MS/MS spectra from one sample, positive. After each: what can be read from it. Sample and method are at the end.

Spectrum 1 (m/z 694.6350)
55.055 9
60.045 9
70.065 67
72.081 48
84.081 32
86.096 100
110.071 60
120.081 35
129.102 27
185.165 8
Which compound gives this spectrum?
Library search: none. No formula scored well. Small ions: 129.102 C6H13N2O+, 120.081 C8H10N+, 110.071 C5H8N3+, 86.096 C5H12N+, 84.081 C5H10N+, 72.081 C4H10N+, 70.065 C4H8N+, 60.045 C2H6NO+, 55.055 C4H7+. Often a marker: 120.081 (phenylalanine immonium), 110.071 (histidine immonium), 86.096 (leucine or isoleucine immonium); isomers are possible. tR 260 s.

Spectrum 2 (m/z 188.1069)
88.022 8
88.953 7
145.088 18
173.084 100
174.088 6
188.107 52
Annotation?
Tentative composition C12H14NO+. Possibly formed in the source. tR 236 s.
Assigned peaks: 188.107 = C12H14NO+ precursor; 173.084 = C11H11NO+•; 145.088 = C10H11N+•

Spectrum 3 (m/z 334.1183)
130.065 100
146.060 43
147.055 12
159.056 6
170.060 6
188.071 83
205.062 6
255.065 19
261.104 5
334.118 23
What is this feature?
C19H16N3O3+; most likely C19H15N3O3 as [M+H]+. No structure assigned. tR 198 s.
Assigned peaks: 334.118 = C19H16N3O3+ precursor; 255.065 = C13H9N3O3+•; 188.071 = C11H10NO2+; 170.060 = C11H8NO+; 159.056 = C9H7N2O+; 147.055 = C8H7N2O+; 146.060 = C9H8NO+; 130.065 = C9H8N+

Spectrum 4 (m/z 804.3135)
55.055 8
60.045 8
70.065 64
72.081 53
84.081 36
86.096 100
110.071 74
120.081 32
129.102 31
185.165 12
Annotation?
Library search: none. No formula scored well. Small ions: 129.102 C6H13N2O+, 120.081 C8H10N+, 110.071 C5H8N3+, 86.096 C5H12N+, 84.081 C5H10N+, 72.081 C4H10N+, 70.065 C4H8N+, 60.045 C2H6NO+, 55.055 C4H7+. Often a marker: 120.081 (phenylalanine immonium), 110.071 (histidine immonium), 86.096 (leucine or isoleucine immonium); isomers are possible. tR 262 s.

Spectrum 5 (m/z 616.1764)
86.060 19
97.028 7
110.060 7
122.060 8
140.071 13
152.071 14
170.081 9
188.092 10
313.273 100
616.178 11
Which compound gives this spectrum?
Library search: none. No formula scored well. Small ions: 170.081 C8H12NO3+, 152.071 C8H10NO2+, 140.071 C7H10NO2+, 122.060 C7H8NO+, 110.060 C6H8NO+, 97.028 C5H5O2+, 86.060 C4H8NO+. tR 361 s.

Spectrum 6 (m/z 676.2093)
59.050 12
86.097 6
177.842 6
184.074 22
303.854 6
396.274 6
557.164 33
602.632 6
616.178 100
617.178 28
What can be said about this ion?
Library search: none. No formula scored well. Small ions: 86.097 C5H12N+, 59.050 C3H7O+. tR 333 s.

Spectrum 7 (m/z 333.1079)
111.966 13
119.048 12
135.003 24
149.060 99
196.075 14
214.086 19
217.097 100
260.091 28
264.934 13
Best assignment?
Tentative composition C16H17N2O6+. tR 158 s.
Assigned peaks: 260.091 = C14H14NO4+ (loss of C2H3NO2); 217.097 = C12H13N2O2+; 214.086 = C13H12NO2+; 196.075 = C13H10NO+; 149.060 = C9H9O2+; 119.048 = C8H7O+

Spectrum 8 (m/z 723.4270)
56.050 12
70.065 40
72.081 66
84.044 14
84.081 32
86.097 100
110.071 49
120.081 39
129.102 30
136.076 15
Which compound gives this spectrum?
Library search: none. No formula scored well. Small ions: 136.076 C8H10NO+, 129.102 C6H13N2O+, 120.081 C8H10N+, 110.071 C5H8N3+, 86.097 C5H12N+, 84.081 C5H10N+, 84.044 C4H6NO+, 72.081 C4H10N+, 70.065 C4H8N+, 56.050 C3H6N+. Often a marker: 120.081 (phenylalanine immonium), 110.071 (histidine immonium), 86.097 (leucine or isoleucine immonium); isomers are possible. tR 283 s.

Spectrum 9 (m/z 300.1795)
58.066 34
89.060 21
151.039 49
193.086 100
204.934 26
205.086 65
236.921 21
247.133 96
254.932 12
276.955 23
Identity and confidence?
Tentative composition C15H26NO5+. tR 233 s.
Assigned peaks: 247.133 = C15H19O3+ (loss of 2 H2O + NH3); 205.086 = C12H13O3+ (loss of C3H13NO2); 151.039 = C8H7O3+; 89.060 = C4H9O2+

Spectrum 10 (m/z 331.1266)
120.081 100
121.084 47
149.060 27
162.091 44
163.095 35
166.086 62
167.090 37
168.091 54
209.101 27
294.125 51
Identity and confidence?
Tentative composition C15H20N2NaO5+. This ion alone may not settle the call. tR 49 s.
Assigned peaks: 166.086 = C9H12NO2+; 162.091 = C10H12NO+; 149.060 = C9H9O2+; 120.081 = C8H10N+

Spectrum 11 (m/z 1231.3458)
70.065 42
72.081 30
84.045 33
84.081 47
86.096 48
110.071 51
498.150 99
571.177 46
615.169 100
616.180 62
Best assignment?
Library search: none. No formula scored well. Small ions: 110.071 C5H8N3+, 86.096 C5H12N+, 84.081 C5H10N+, 84.045 C4H6NO+, 72.081 C4H10N+, 70.065 C4H8N+. Often a marker: 110.071 (histidine immonium), 86.096 (leucine or isoleucine immonium), 84.081 (lysine or pipecolate immonium); isomers are possible. tR 332 s.

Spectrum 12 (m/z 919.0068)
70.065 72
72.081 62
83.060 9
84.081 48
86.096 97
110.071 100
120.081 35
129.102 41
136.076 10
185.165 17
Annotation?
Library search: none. No formula scored well. Small ions: 136.076 C8H10NO+, 129.102 C6H13N2O+, 120.081 C8H10N+, 110.071 C5H8N3+, 86.096 C5H12N+, 84.081 C5H10N+, 83.060 C4H7N2+, 72.081 C4H10N+, 70.065 C4H8N+. Often a marker: 120.081 (phenylalanine immonium), 110.071 (histidine immonium), 86.096 (leucine or isoleucine immonium); isomers are possible. tR 269 s.

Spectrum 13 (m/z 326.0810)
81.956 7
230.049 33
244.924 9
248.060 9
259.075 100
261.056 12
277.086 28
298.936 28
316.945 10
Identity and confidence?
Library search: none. Candidate ion formulas, none certain: C15H18Cl2N3O+, score 0.13. tR 178 s.

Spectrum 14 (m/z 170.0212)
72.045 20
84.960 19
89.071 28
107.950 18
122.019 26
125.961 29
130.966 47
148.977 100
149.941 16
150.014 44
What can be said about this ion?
Likely inorganic or metal-containing ion. tR 85 s.

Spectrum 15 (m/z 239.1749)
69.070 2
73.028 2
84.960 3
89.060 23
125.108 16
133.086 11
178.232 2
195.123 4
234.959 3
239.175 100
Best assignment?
Tentative composition C13H23N2O2+. tR 169 s.
Assigned peaks: 239.175 = C13H23N2O2+ precursor; 125.108 = C7H13N2+; 73.028 = C3H5O2+; 69.070 = C5H9+

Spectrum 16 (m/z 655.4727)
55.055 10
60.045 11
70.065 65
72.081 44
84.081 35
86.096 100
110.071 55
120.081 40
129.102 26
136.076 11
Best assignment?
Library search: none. No formula scored well. Small ions: 136.076 C8H10NO+, 129.102 C6H13N2O+, 120.081 C8H10N+, 110.071 C5H8N3+, 86.096 C5H12N+, 84.081 C5H10N+, 72.081 C4H10N+, 70.065 C4H8N+, 60.045 C2H6NO+, 55.055 C4H7+. Often a marker: 120.081 (phenylalanine immonium), 110.071 (histidine immonium), 86.096 (leucine or isoleucine immonium); isomers are possible. tR 266 s.

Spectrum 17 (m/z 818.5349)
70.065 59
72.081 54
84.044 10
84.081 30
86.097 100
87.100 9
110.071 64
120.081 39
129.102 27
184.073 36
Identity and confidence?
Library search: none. No formula scored well. Small ions: 120.081 C8H10N+, 110.071 C5H8N3+, 86.097 C5H12N+, 84.081 C5H10N+, 84.044 C4H6NO+, 72.081 C4H10N+, 70.065 C4H8N+. Often a marker: 120.081 (phenylalanine immonium), 110.071 (histidine immonium), 84.081 (lysine or pipecolate immonium); isomers are possible. tR 306 s.

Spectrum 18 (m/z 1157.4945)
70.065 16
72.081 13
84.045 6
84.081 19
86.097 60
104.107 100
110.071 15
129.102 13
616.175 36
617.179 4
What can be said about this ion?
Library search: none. No formula scored well. Small ions: 129.102 C6H13N2O+, 110.071 C5H8N3+, 104.107 C5H14NO+, 86.097 C5H12N+, 84.081 C5H10N+, 84.045 C4H6NO+, 72.081 C4H10N+, 70.065 C4H8N+. Often a marker: 110.071 (histidine immonium), 104.107 (choline), 84.081 (lysine or pipecolate immonium); isomers are possible. tR 348 s.

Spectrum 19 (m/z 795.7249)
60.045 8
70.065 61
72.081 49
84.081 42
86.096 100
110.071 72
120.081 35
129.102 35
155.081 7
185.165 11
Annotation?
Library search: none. No formula scored well. Small ions: 155.081 C7H11N2O2+, 129.102 C6H13N2O+, 120.081 C8H10N+, 110.071 C5H8N3+, 86.096 C5H12N+, 84.081 C5H10N+, 72.081 C4H10N+, 70.065 C4H8N+, 60.045 C2H6NO+. Often a marker: 120.081 (phenylalanine immonium), 110.071 (histidine immonium), 86.096 (leucine or isoleucine immonium); isomers are possible. tR 260 s.

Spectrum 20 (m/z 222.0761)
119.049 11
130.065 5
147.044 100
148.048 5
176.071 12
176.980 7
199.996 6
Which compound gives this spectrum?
Tentatively 2-[[(E)-3-(4-hydroxyphenyl)prop-2-enoyl]amino]acetic acid, O=C(O)CNC(=O)C=Cc1ccc(O)cc1 or a related isomer (C11H11NO4, [M+H]+). Class: Carboxylic acids and derivatives. tR 125 s.
Assigned peaks: 176.071 = C10H10NO2+ (loss of CH2O2); 147.044 = C9H7O2+ (loss of C2H5NO2); 130.065 = C9H8N+ (loss of C2H4O4); 119.049 = C8H7O+
Chance of each structure for C11H11NO4 [M+H]+: 2-[[(E)-3-(4-hydroxyphenyl)prop-2-enoyl]amino]acetic acid, O=C(O)CNC(=O)C=Cc1ccc(O)cc1 43%; other 57%

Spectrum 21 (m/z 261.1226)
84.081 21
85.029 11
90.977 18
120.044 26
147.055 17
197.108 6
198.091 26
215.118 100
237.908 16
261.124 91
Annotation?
Tentative composition C14H17N2O3+. This ion alone may not settle the call. tR 175 s.
Assigned peaks: 261.124 = C14H17N2O3+ precursor; 215.118 = C13H15N2O+ (loss of CH2O2); 198.091 = C13H12NO+ (loss of CH5NO2); 197.108 = C13H13N2+ (loss of CH2O2 + H2O); 147.055 = C8H7N2O+; 120.044 = C7H6NO+; 85.029 = C4H5O2+; 84.081 = C5H10N+

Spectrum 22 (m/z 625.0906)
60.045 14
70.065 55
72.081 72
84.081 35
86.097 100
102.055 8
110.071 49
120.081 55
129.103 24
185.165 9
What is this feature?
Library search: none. No formula scored well. Small ions: 129.103 C6H13N2O+, 120.081 C8H10N+, 110.071 C5H8N3+, 102.055 C4H8NO2+, 86.097 C5H12N+, 84.081 C5H10N+, 72.081 C4H10N+, 70.065 C4H8N+, 60.045 C2H6NO+. Often a marker: 120.081 (phenylalanine immonium), 110.071 (histidine immonium), 86.097 (leucine or isoleucine immonium); isomers are possible. tR 281 s.

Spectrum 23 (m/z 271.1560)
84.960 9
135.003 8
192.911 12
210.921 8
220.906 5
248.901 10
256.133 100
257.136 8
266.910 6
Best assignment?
Tentative composition C15H19N4O+. This spectrum alone may not be enough to confirm it. tR 341 s.
Assigned peaks: 256.133 = C14H16N4O+•

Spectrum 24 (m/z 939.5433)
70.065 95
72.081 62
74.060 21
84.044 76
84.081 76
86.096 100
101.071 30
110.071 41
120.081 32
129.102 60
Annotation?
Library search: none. No formula scored well. Small ions: 129.102 C6H13N2O+, 120.081 C8H10N+, 110.071 C5H8N3+, 101.071 C4H9N2O+, 86.096 C5H12N+, 84.081 C5H10N+, 84.044 C4H6NO+, 74.060 C3H8NO+, 72.081 C4H10N+, 70.065 C4H8N+. Often a marker: 120.081 (phenylalanine immonium), 110.071 (histidine immonium), 86.096 (leucine or isoleucine immonium); isomers are possible. tR 334 s.

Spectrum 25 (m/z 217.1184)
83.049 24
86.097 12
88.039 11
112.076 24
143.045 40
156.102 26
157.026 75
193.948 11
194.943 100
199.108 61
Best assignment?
Tentative composition C9H17N2O4+. This spectrum alone may not be enough to confirm it. tR 131 s.
Assigned peaks: 199.108 = C9H15N2O3+ (loss of H2O); 156.102 = C8H14NO2+ (loss of CH3NO2); 143.045 = C5H7N2O3+ (loss of C4H10O); 112.076 = C6H10NO+; 88.039 = C3H6NO2+; 86.097 = C5H12N+; 83.049 = C5H7O+
Chance of each structure for C9H16N2O4 [M+H]+: 2,5-Bis(acetylamino)pentanoic acid, CC(=O)NCCCC(NC(C)=O)C(=O)O 39%; other 61%

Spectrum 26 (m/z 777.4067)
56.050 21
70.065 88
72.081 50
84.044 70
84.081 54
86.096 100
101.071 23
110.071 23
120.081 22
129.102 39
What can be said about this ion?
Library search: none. No formula scored well. Small ions: 129.102 C6H13N2O+, 120.081 C8H10N+, 110.071 C5H8N3+, 101.071 C4H9N2O+, 86.096 C5H12N+, 84.081 C5H10N+, 84.044 C4H6NO+, 72.081 C4H10N+, 70.065 C4H8N+, 56.050 C3H6N+. Often a marker: 120.081 (phenylalanine immonium), 110.071 (histidine immonium), 84.081 (lysine or pipecolate immonium); isomers are possible. tR 318 s.

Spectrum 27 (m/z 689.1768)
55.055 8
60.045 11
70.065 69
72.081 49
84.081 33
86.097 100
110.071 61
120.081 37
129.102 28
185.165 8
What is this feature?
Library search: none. No formula scored well. Small ions: 129.102 C6H13N2O+, 120.081 C8H10N+, 110.071 C5H8N3+, 86.097 C5H12N+, 84.081 C5H10N+, 72.081 C4H10N+, 70.065 C4H8N+, 60.045 C2H6NO+, 55.055 C4H7+. Often a marker: 120.081 (phenylalanine immonium), 110.071 (histidine immonium), 86.097 (leucine or isoleucine immonium); isomers are possible. tR 264 s.

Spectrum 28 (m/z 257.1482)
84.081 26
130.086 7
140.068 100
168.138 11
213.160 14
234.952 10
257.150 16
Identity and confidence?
Tentative composition C10H22N2NaO4+. A better scan would help confirm this. tR 122 s.
Assigned peaks: 257.150 = C10H22N2NaO4+ precursor; 168.138 = C10H18NO+ (loss of H4NNaO3); 140.068 = C5H11NNaO2+; 130.086 = C6H12NO2+; 84.081 = C5H10N+

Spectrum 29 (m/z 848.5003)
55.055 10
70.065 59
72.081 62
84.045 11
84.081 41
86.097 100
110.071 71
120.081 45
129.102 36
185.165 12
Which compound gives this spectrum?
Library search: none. No formula scored well. Small ions: 129.102 C6H13N2O+, 120.081 C8H10N+, 110.071 C5H8N3+, 86.097 C5H12N+, 84.081 C5H10N+, 84.045 C4H6NO+, 72.081 C4H10N+, 70.065 C4H8N+, 55.055 C4H7+. Often a marker: 120.081 (phenylalanine immonium), 110.071 (histidine immonium), 84.081 (lysine or pipecolate immonium); isomers are possible. tR 289 s.

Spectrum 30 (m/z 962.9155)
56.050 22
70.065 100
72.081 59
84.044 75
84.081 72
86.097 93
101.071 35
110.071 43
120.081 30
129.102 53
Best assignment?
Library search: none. No formula scored well. Small ions: 129.102 C6H13N2O+, 120.081 C8H10N+, 110.071 C5H8N3+, 101.071 C4H9N2O+, 86.097 C5H12N+, 84.081 C5H10N+, 84.044 C4H6NO+, 72.081 C4H10N+, 70.065 C4H8N+, 56.050 C3H6N+. Often a marker: 120.081 (phenylalanine immonium), 110.071 (histidine immonium), 86.097 (leucine or isoleucine immonium); isomers are possible. tR 328 s.
